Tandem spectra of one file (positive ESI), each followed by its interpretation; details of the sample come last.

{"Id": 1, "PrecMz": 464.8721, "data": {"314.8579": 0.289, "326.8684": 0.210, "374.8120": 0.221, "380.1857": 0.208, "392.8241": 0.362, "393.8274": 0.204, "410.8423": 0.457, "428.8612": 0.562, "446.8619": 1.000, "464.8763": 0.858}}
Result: Losses from the precursor: H2O to 446.8619, 3 H2O to 410.8423. Formula: undetermined. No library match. Observed at 4.2 min.

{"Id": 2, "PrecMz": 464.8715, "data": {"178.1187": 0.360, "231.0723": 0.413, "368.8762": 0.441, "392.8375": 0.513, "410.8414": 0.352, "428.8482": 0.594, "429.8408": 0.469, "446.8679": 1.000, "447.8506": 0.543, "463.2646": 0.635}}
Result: Losses from the precursor: 2 H2O to 428.8482, 3 H2O to 410.8414. Formula: undetermined. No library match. Observed at 4.2 min.

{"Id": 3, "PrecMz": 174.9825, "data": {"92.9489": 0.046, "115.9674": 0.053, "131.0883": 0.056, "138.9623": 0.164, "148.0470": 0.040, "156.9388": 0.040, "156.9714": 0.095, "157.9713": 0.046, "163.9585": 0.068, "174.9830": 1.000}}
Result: Reads as inorganic or metal-containing ion. This scan alone may not settle the call. Confidence 0.76. Observed at 4.1 min.

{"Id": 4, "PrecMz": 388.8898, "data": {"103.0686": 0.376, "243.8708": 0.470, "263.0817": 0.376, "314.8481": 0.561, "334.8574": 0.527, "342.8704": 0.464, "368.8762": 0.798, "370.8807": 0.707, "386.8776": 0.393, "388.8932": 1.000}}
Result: Losses from the precursor: H2O to 370.8807, 3 H2O to 334.8574. Formula: undetermined. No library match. Observed at 4.2 min.

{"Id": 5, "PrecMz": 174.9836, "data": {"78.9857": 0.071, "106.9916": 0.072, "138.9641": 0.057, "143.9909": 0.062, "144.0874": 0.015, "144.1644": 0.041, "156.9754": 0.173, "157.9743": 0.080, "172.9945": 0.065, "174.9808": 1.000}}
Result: Reads as inorganic or metal-containing ion. This scan alone may not settle the call. Confidence 0.78. Observed at 4.1 min.

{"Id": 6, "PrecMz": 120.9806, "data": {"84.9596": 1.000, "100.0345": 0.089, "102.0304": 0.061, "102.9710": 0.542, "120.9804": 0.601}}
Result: Probably not a sample metabolite as such: calcium adduct ion, CaCH5O4+. This scan alone may not settle the call. Confidence 0.81. Observed at 4.2 min.

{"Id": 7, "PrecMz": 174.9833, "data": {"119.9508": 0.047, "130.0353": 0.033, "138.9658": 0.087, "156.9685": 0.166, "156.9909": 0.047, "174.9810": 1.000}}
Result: Reads as inorganic or metal-containing ion. This scan alone may not settle the call. Confidence 0.75. Observed at 4.1 min.

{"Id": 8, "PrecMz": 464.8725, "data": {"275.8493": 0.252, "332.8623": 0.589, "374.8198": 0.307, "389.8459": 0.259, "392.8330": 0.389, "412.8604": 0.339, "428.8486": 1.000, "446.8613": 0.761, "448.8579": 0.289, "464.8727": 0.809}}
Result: Losses from the precursor: H2O to 446.8613, 2 H2O to 428.8486. Formula: undetermined. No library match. Observed at 4.2 min.

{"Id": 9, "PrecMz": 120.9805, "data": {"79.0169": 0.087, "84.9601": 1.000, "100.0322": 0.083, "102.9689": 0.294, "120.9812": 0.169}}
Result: Reads as inorganic or metal-containing ion. This scan alone may not settle the call. Confidence 0.75. Observed at 4.1 min.

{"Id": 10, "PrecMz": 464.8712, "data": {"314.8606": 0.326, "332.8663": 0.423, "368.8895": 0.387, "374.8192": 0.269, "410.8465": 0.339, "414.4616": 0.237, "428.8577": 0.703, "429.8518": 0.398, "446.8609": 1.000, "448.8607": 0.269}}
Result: Losses from the precursor: H2O to 446.8609. Formula: undetermined. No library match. Observed at 4.2 min.

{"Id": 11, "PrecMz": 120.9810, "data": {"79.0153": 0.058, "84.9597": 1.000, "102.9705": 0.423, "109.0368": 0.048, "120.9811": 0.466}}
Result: Reads as inorganic or metal-containing ion. This scan alone may not settle the call. Confidence 0.75. Observed at 4.1 min.

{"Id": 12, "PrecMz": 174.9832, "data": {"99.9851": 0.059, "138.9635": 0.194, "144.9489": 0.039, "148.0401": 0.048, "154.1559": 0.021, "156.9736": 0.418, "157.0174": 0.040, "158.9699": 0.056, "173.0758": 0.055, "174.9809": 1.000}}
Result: Reads as inorganic or metal-containing ion. This scan alone may not settle the call. Confidence 0.78. Observed at 4.2 min.

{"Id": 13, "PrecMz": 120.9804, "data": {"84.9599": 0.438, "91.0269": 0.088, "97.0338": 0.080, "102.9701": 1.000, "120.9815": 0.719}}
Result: Reads as inorganic or metal-containing ion. This scan alone may not settle the call. Confidence 0.76. Observed at 4.1 min.

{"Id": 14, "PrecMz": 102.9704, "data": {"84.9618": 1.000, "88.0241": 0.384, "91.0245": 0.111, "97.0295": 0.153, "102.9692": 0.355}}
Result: Reads as inorganic or metal-containing ion. This scan alone may not settle the call. Confidence 0.78. Observed at 4.1 min.

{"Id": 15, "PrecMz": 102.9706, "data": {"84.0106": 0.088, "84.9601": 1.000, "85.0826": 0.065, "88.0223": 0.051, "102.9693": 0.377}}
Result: Reads as inorganic or metal-containing ion. This scan alone may not settle the call. Confidence 0.78. Observed at 4.1 min.

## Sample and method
Species: Homo sapiens
Instrument: maXis
Material: facial skin swab
Clinical group: healthy
Extract: ethanol-water 1:1
Method: C18 reverse phase, ESI positive, maXis
Dataset: Shiseido skin samples
